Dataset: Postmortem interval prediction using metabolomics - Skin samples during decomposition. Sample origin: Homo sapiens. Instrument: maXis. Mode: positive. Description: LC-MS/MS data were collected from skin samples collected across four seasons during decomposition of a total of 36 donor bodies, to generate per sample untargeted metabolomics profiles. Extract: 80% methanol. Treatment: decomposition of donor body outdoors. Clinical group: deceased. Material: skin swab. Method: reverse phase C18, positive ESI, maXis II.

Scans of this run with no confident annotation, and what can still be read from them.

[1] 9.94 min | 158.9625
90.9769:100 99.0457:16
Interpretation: Likely salt cluster ion: C2H2O4Na3+. A better scan would help confirm this. Confidence 0.95.

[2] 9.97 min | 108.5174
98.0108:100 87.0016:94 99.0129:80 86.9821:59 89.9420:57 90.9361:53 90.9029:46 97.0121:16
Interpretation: Likely inorganic or metal-containing ion. A better scan would help confirm this. Confidence 0.72.

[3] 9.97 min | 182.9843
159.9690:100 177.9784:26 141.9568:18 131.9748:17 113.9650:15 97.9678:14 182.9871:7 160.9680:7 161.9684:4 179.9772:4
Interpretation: Likely inorganic or metal-containing ion. Confidence 0.80.

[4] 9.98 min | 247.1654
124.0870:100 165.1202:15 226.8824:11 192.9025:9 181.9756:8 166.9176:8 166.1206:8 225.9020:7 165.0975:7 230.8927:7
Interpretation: Tentative composition C12H19N6+. A better scan would help confirm this. Confidence 0.83.
Annotated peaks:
  m/z 124.0870 C6H10N3+

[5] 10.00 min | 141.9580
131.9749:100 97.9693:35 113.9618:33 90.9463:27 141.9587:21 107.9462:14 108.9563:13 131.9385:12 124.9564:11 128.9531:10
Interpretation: Likely inorganic or metal-containing ion. A better scan would help confirm this. Confidence 0.77.
